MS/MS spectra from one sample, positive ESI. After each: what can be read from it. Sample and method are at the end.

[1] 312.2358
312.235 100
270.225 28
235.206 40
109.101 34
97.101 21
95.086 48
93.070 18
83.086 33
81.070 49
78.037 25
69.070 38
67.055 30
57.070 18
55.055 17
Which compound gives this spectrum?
Precursor loses C2H2O to 270.225. Small ions: 109.101 C8H13+, 97.101 C7H13+, 95.086 C7H11+, 93.070 C7H9+, 83.086 C6H11+, 81.070 C6H9+, 69.070 C5H9+, 67.055 C5H7+, 57.070 C4H9+, 55.055 C4H7+. Formula candidates: C18H34NOS+ (score 0.42, explains 100%). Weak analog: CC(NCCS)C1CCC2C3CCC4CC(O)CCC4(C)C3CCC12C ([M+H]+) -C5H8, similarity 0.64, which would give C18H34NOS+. Retention time: 7.6 min.

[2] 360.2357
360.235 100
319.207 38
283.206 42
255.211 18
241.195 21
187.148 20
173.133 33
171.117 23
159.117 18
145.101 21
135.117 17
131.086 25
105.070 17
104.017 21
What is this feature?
Small ions: 173.133 C13H17+, 171.117 C13H15+, 159.117 C12H15+, 145.101 C11H13+, 131.086 C10H11+, 105.070 C8H9+. Retention time: 7.2 min.

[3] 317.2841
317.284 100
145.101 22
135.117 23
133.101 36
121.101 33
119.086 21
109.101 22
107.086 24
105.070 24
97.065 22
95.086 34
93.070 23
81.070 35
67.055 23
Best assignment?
A weak lead: FA 22:3, C22H38O2, [M+H-H2O]+. Retention time: 7.7 min.
Annotated peaks: m/z 67.055 C5H7+ | m/z 81.070 C6H9+ | m/z 93.070 C7H9+ | m/z 95.086 C7H11+ | m/z 97.065 C6H9O+ | m/z 105.070 C8H9+ | m/z 107.086 C8H11+ | m/z 109.101 C8H13+ | m/z 119.086 C9H11+ | m/z 145.101 C11H13+ | m/z 317.284 C22H37O+ (precursor)

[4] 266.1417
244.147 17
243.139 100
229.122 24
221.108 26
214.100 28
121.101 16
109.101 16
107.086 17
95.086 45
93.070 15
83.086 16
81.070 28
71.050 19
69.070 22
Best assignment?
Small ions: 109.101 C8H13+, 107.086 C8H11+, 95.086 C7H11+, 93.070 C7H9+, 83.086 C6H11+, 81.070 C6H9+, 71.050 C4H7O+, 69.070 C5H9+. Retention time: 7.2 min.

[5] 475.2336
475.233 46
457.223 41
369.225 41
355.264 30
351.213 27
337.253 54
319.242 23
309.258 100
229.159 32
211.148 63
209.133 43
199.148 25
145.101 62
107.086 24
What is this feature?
Precursor loses H2O to 457.223. Formula candidates: C26H35O8+ (score 0.89, explains 90%); C27H39O3S2+ (score 0.08, explains 95%). If right, neutral C26H34O8, [M+H]+. Under C26H35O8+: assigned ions: 457.223 C26H33O7+, 319.242 C24H31+, 309.258 C23H33+, 229.159 C16H21O+, 211.148 C16H19+, 209.133 C16H17+, 199.148 C15H19+, 145.101 C11H13+, 107.086 C8H11+. Retention time: 6.6 min.

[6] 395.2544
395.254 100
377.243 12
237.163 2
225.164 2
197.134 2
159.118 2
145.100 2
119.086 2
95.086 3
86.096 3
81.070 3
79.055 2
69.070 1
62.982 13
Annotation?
Precursor loses H2O to 377.243. Small ions: 119.086 C9H11+, 95.086 C7H11+, 86.096 C5H12N+, 81.070 C6H9+, 79.055 C6H7+, 69.070 C5H9+. Possible markers: 86.096 (leucine or isoleucine immonium). Retention time: 7.6 min.

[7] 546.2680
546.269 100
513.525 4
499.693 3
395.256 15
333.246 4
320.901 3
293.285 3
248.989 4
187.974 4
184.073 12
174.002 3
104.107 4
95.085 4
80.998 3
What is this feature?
Small ions: 104.107 C5H14NO+, 95.085 C7H11+. Possible markers: 104.107 (choline). Retention time: 6.3 min.

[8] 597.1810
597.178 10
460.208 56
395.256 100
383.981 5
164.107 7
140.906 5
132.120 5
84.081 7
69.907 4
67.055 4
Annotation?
Small ions: 164.107 C10H14NO+, 84.081 C5H10N+. Retention time: 7.4 min.

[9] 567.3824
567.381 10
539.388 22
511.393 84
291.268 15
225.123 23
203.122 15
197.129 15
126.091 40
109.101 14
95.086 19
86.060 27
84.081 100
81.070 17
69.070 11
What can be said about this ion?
Best ion formula, uncertain: C31H55N2O5S+. Retention time: 7.6 min.
Candidates for C31H54N2O5S [M+H]+, with the chance of each: CCC1C(O)C2C3CCC(C(C)CCOC(=O)N[S+]([O-])N4CC(C)(C)C4)C3(C)CCC2C2(C)CCC(O)CC12, p=6% | CCC1C(O)C2C3CCC(C(C)CCNC(=O)NS(=O)(=O)C4CCCC4)C3(C)CCC2C2(C)CCC(O)CC12, p=5% | CCC1C(O)C2C3CCC(C(C)CNC(=O)NS(=O)(=O)C4CCCCC4)C3(C)CCC2C2(C)CCC(O)CC12, p=4% | something else, p=85%
Annotated peaks: m/z 69.070 C5H9+ | m/z 81.070 C6H9+ | m/z 84.081 C5H10N+ | m/z 86.060 C4H8NO+ | m/z 95.086 C7H11+ | m/z 109.101 C8H13+ | m/z 126.091 C7H12NO+ | m/z 197.129 C10H17N2O2+ | m/z 203.122 C9H19N2OS+ | m/z 225.123 C11H17N2O3+ | m/z 291.268 C20H35O+ | m/z 511.393 C29H55N2O3S+ | m/z 539.388 C30H55N2O4S+ | m/z 567.381 C31H55N2O5S+ (precursor)

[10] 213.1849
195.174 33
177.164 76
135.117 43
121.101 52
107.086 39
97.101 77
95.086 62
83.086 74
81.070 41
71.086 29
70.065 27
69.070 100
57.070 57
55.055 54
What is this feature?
Precursor loses H2O to 195.174, 2 H2O to 177.164. Small ions: 97.101 C7H13+, 95.086 C7H11+, 83.086 C6H11+, 81.070 C6H9+, 71.086 C5H11+, 69.070 C5H9+, 57.070 C4H9+. Retention time: 7.7 min.

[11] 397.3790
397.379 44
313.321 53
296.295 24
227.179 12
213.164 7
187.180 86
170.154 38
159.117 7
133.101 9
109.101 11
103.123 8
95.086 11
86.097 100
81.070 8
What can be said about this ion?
Formula candidates: C24H49N2O2+ (score 0.63, explains 89%). If right, neutral C24H48N2O2, [M+H]+. Under C24H49N2O2+: fragment formulas: 313.321 C19H41N2O+, 296.295 C19H38NO+, 213.164 C16H21+, 187.180 C10H23N2O+, 170.154 C10H20NO+, 159.117 C12H15+, 109.101 C8H13+, 103.123 C5H15N2+, 95.086 C7H11+, 86.097 C5H12N+, 81.070 C6H9+. Retention time: 7.5 min.

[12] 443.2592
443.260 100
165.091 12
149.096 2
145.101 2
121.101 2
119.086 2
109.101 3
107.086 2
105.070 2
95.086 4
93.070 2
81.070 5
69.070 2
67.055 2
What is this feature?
Small ions: 165.091 C10H13O2+, 149.096 C10H13O+, 145.101 C11H13+, 119.086 C9H11+, 109.101 C8H13+, 107.086 C8H11+, 105.070 C8H9+, 95.086 C7H11+, 93.070 C7H9+, 81.070 C6H9+, 69.070 C5H9+, 67.055 C5H7+. Formula candidates: C30H35O3+ (score 0.35, explains 96%). Retention time: 7.2 min.

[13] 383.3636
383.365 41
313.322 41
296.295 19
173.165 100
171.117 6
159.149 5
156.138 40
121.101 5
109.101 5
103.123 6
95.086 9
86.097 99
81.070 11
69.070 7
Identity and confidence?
Formula candidates: C23H47N2O2+ (score 0.72, explains 94%). If right, neutral C23H46N2O2, [M+H]+. Under C23H47N2O2+: main product ions: 313.322 C19H41N2O+, 296.295 C19H38NO+, 173.165 C9H21N2O+, 171.117 C13H15+, 159.149 C8H19N2O+, 156.138 C9H18NO+, 109.101 C8H13+, 103.123 C5H15N2+, 95.086 C7H11+, 86.097 C5H12N+, 81.070 C6H9+, 69.070 C5H9+. Retention time: 7.2 min.

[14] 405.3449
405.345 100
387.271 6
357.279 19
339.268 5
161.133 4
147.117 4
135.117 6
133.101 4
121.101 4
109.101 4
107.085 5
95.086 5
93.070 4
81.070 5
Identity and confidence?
Ion C23H46N2NaO2+, likely [M+Na]+ of C23H46N2O2; structure open. Another ion of the same compound would help confirm this. Retention time: 7.5 min.
Annotated peaks: m/z 81.070 C6H9+ | m/z 93.070 C7H9+ | m/z 95.086 C7H11+ | m/z 107.085 C8H11+ | m/z 109.101 C8H13+ | m/z 161.133 C12H17+ | m/z 405.345 C23H46N2NaO2+ (precursor)

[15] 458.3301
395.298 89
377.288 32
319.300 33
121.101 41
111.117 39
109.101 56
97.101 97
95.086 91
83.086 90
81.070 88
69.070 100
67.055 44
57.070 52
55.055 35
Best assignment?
Best ion formula, uncertain: C25H48NO4S+. Retention time: 7.2 min.
Annotated peaks: m/z 55.055 C4H7+ | m/z 57.070 C4H9+ | m/z 67.055 C5H7+ | m/z 69.070 C5H9+ | m/z 81.070 C6H9+ | m/z 83.086 C6H11+ | m/z 95.086 C7H11+ | m/z 97.101 C7H13+ | m/z 109.101 C8H13+ | m/z 111.117 C8H15+ | m/z 319.300 C22H39O+ | m/z 377.288 C24H41OS+ | m/z 395.298 C24H43O2S+

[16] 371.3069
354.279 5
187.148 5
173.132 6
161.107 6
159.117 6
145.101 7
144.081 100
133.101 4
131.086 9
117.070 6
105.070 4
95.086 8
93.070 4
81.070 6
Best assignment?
[M+H]+ of C24H38N2O; probably tryptamine-C14:0, CCCCCCCCCCCCCC(=O)NCCc1c[nH]c2ccccc12 or a near isomer. Class: Indoles and derivatives. Retention time: 7.9 min.
Candidates for C24H38N2O [M+H]+, with the chance of each: tryptamine-C14:0, CCCCCCCCCCCCCC(=O)NCCc1c[nH]c2ccccc12, p=79% | something else, p=21%
Annotated peaks: m/z 81.070 C6H9+ | m/z 93.070 C7H9+ | m/z 95.086 C7H11+ | m/z 105.070 C8H9+ | m/z 117.070 C9H9+ | m/z 131.086 C10H11+ | m/z 144.081 C10H10N+ | m/z 145.101 C11H13+ | m/z 159.117 C12H15+ | m/z 161.107 C10H13N2+ | m/z 173.132 C13H17+ | m/z 187.148 C14H19+ | m/z 354.279 C24H36NO+

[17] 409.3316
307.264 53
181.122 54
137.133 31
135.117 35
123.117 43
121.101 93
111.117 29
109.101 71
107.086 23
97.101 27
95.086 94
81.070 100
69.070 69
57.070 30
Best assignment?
A weak lead: MG 22:3, C25H44O4, [M+H]+. Retention time: 7.4 min.
Annotated peaks: m/z 57.070 C4H9+ | m/z 69.070 C5H9+ | m/z 81.070 C6H9+ | m/z 95.086 C7H11+ | m/z 97.101 C7H13+ | m/z 107.086 C8H11+ | m/z 109.101 C8H13+ | m/z 111.117 C8H15+ | m/z 123.117 C9H15+ | m/z 137.133 C10H17+ | m/z 181.122 C11H17O2+ | m/z 307.264 C20H35O2+

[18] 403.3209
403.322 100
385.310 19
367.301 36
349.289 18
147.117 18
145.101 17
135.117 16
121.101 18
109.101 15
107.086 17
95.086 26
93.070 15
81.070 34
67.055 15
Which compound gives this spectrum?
Composition C26H43O3+; not identified further. Retention time: 6.9 min.
Annotated peaks: m/z 67.055 C5H7+ | m/z 81.070 C6H9+ | m/z 93.070 C7H9+ | m/z 95.086 C7H11+ | m/z 107.086 C8H11+ | m/z 109.101 C8H13+ | m/z 145.101 C11H13+ | m/z 349.289 C26H37+ | m/z 385.310 C26H41O2+ | m/z 403.322 C26H43O3+ (precursor)

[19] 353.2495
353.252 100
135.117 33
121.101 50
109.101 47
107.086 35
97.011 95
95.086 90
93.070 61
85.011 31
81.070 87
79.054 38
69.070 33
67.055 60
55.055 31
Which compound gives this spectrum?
Small ions: 109.101 C8H13+, 107.086 C8H11+, 95.086 C7H11+, 93.070 C7H9+, 81.070 C6H9+, 79.054 C6H7+, 69.070 C5H9+, 67.055 C5H7+, 55.055 C4H7+. Retention time: 6.7 min.

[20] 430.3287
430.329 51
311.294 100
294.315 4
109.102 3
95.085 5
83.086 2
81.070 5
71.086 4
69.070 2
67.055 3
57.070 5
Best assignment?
Small ions: 57.070 C4H9+. Formula candidates: C22H44N3O5+ (score 0.10, explains 89%). Retention time: 7.5 min.

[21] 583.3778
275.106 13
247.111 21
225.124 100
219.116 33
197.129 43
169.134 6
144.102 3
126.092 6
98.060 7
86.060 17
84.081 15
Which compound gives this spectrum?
Small ions: 169.134 C9H17N2O+, 126.092 C7H12NO+, 98.060 C5H8NO+, 86.060 C4H8NO+, 84.081 C5H10N+. Possible markers: 84.081 (lysine or pipecolate immonium). Formula candidates: C31H55N2O6S+ (score 0.17, explains 100%). Retention time: 6.7 min.

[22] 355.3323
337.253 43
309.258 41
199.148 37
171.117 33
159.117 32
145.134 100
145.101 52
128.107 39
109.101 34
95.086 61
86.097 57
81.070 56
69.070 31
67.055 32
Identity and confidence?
Best ion formula, uncertain: C21H43N2O2+. Another ion of the same compound would help confirm this. Retention time: 6.8 min.
Annotated peaks: m/z 67.055 C5H7+ | m/z 69.070 C5H9+ | m/z 81.070 C6H9+ | m/z 86.097 C5H12N+ | m/z 95.086 C7H11+ | m/z 109.101 C8H13+ | m/z 128.107 C7H14NO+ | m/z 145.101 C11H13+ | m/z 145.134 C7H17N2O+ | m/z 159.117 C12H15+ | m/z 171.117 C13H15+

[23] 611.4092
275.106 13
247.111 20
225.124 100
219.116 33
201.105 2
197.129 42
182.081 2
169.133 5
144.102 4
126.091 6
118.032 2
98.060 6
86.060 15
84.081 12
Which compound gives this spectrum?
Small ions: 169.133 C9H17N2O+, 126.091 C7H12NO+, 98.060 C5H8NO+, 86.060 C4H8NO+, 84.081 C5H10N+. Formula candidates: C33H59N2O6S+ (score 0.18, explains 98%). Retention time: 7.3 min.

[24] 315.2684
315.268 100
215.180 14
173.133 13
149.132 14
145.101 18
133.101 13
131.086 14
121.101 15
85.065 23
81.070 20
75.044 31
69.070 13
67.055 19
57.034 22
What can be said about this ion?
Composition C22H35O+; not identified further. Retention time: 7.8 min.
Annotated peaks: m/z 57.034 C3H5O+ | m/z 67.055 C5H7+ | m/z 69.070 C5H9+ | m/z 81.070 C6H9+ | m/z 85.065 C5H9O+ | m/z 131.086 C10H11+ | m/z 145.101 C11H13+ | m/z 149.132 C11H17+ | m/z 173.133 C13H17+ | m/z 215.180 C16H23+ | m/z 315.268 C22H35O+ (precursor)

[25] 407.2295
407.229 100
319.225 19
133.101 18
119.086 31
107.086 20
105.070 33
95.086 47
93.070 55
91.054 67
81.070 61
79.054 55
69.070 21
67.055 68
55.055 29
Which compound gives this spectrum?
Small ions: 119.086 C9H11+, 107.086 C8H11+, 105.070 C8H9+, 95.086 C7H11+, 93.070 C7H9+, 91.054 C7H7+, 81.070 C6H9+, 79.054 C6H7+, 69.070 C5H9+, 67.055 C5H7+. Possible markers: 91.054 (benzyl or tropylium). Formula candidates: C20H31N4O5+ (score 0.18, explains 95%). Retention time: 7.1 min.

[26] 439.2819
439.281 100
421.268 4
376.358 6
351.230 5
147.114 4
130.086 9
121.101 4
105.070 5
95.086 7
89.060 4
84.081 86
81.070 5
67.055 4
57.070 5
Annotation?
Small ions: 130.086 C6H12NO2+, 105.070 C8H9+, 95.086 C7H11+, 84.081 C5H10N+, 81.070 C6H9+, 67.055 C5H7+, 57.070 C4H9+. Possible markers: 84.081 (lysine or pipecolate immonium). Formula candidates: C23H39N2O6+ (score 0.12, explains 71%). Retention time: 7.0 min.

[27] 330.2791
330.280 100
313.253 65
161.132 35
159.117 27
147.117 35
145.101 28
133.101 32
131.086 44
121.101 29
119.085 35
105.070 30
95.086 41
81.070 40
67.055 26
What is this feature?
A weak lead: FA 22:5 amide, C22H35NO, [M+H]+. Retention time: 7.5 min.
Annotated peaks: m/z 67.055 C5H7+ | m/z 81.070 C6H9+ | m/z 95.086 C7H11+ | m/z 105.070 C8H9+ | m/z 119.085 C9H11+ | m/z 131.086 C10H11+ | m/z 145.101 C11H13+ | m/z 159.117 C12H15+ | m/z 161.132 C12H17+ | m/z 313.253 C22H33O+ | m/z 330.280 C22H36NO+ (precursor)

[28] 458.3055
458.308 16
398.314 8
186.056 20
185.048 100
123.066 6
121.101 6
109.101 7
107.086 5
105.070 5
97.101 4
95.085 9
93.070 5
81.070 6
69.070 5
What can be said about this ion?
Small ions: 123.066 C4H11O4+, 109.101 C8H13+, 105.070 C8H9+, 95.085 C7H11+, 81.070 C6H9+. Retention time: 7.5 min.

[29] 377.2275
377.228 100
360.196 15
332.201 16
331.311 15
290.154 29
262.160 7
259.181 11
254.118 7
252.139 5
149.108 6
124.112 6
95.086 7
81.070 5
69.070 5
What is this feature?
Small ions: 149.108 C9H13N2+, 124.112 C8H14N+, 95.086 C7H11+, 81.070 C6H9+, 69.070 C5H9+. Retention time: 6.5 min.

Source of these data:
Source given for the study: environmental samples
MS platform: Q Exactive
Method: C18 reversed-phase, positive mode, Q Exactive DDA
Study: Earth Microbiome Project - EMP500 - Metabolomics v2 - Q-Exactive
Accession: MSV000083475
